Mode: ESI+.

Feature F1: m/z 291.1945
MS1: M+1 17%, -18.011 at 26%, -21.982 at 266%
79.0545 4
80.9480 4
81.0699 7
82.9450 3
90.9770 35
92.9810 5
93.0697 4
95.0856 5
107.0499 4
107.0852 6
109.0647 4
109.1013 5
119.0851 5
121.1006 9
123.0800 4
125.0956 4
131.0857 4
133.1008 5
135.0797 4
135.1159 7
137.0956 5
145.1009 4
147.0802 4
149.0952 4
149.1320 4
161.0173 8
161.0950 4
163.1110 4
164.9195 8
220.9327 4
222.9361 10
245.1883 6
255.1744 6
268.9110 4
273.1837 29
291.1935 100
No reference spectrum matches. Formula: undetermined. Precursor loses H2O to 273.1837, 2 H2O to 255.1744. Small ions: 149.1320 C11H17+, 147.0802 C10H11O+, 145.1009 C11H13+, 133.1008 C10H13+, 131.0857 C10H11+, 123.0800 C8H11O+, 119.0851 C9H11+, 109.1013 C8H13+, 109.0647 C7H9O+, 107.0852 C8H11+, 95.0856 C7H11+, 93.0697 C7H9+, 81.0699 C6H9+, 79.0545 C6H7+. Retention time: 398 s. CE 25.

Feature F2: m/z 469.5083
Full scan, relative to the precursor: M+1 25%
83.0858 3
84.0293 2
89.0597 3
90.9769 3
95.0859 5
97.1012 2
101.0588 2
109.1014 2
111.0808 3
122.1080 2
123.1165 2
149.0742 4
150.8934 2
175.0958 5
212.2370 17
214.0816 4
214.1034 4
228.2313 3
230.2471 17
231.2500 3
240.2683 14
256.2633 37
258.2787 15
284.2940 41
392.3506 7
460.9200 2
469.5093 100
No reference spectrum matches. Candidate ion formulas, none certain: C30H65N2O+ (score 0.82, explains 55%). Top candidate: [M+H]+ of C30H64N2O. Assuming C30H65N2O+: peaks explained: 284.2940 C18H38NO+, 258.2787 C16H36NO+, 256.2633 C16H34NO+, 240.2683 C16H34N+, 230.2471 C14H32NO+, 228.2313 C14H30NO+, 212.2370 C14H30N+, 123.1165 C9H15+, 111.0808 C7H11O+, 109.1014 C8H13+, 97.1012 C7H13+, 95.0859 C7H11+, 83.0858 C6H11+. Retention time: 398 s. CE 25.

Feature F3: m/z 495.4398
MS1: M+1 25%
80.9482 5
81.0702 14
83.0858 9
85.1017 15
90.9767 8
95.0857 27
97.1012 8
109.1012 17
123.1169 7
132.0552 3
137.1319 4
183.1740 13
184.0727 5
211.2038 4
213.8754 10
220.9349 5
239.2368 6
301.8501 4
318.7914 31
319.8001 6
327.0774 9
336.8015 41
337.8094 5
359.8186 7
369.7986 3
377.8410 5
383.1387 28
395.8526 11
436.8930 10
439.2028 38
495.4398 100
Tentative composition C31H59O4+. May be an in-source fragment. Retention time: 398 s. CE 25.

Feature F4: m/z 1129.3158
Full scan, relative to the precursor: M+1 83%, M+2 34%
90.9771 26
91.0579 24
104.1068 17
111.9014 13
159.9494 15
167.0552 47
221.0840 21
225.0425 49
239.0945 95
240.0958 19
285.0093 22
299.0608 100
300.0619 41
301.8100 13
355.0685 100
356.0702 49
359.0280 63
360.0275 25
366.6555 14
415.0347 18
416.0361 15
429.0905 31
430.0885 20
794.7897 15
Likely siloxane background ion. Retention time: 399 s. CE 25.

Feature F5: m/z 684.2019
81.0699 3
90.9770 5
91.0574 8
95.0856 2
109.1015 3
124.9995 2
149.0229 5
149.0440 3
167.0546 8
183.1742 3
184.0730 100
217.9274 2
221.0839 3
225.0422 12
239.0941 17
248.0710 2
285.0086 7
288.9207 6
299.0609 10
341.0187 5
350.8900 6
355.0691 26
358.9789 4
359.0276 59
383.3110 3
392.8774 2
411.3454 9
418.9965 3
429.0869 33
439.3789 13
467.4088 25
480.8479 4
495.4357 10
Likely siloxane background ion. The spectrum may be mixed. Retention time: 401 s. CE 25.

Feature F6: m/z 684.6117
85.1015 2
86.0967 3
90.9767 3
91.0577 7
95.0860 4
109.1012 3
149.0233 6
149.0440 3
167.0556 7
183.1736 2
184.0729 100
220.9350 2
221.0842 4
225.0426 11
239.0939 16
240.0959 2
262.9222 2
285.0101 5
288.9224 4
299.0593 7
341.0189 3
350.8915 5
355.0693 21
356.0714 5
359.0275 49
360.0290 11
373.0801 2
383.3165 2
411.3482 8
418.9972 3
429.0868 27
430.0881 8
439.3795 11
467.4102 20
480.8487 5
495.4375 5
Likely siloxane background ion. The spectrum may be mixed. Retention time: 402 s. CE 25.

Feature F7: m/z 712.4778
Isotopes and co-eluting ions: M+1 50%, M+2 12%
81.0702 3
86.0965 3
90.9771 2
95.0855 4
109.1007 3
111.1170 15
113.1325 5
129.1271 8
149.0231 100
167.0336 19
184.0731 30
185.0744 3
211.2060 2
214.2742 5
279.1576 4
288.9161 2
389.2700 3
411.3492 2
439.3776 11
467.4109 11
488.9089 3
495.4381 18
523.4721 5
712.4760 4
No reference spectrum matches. Formula: undetermined. Small ions: 129.1271 C8H17O+, 111.1170 C8H15+. Retention time: 404 s. CE 25.

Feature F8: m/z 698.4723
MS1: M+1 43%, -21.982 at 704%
86.0967 30 C5H12N+
109.1009 3
146.9815 100 C2H5NaO4P+
183.1737 2
184.0730 79
214.0535 6
220.9339 3
288.9204 3
415.8698 2
493.4243 34
515.4058 80 C31H56NaO4+
639.3978 61
698.4702 74 precursor
Probably PC 28:1, C36H70NO8P, as [M+Na]+. Retention time: 405 s. CE 25.

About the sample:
Organism: Homo sapiens
Instrument: ABI Sciex 6600 TripleTOF
Material: Cultured cells
Strain: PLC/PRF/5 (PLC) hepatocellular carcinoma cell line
Genotype: circLARP2 knockout
Sample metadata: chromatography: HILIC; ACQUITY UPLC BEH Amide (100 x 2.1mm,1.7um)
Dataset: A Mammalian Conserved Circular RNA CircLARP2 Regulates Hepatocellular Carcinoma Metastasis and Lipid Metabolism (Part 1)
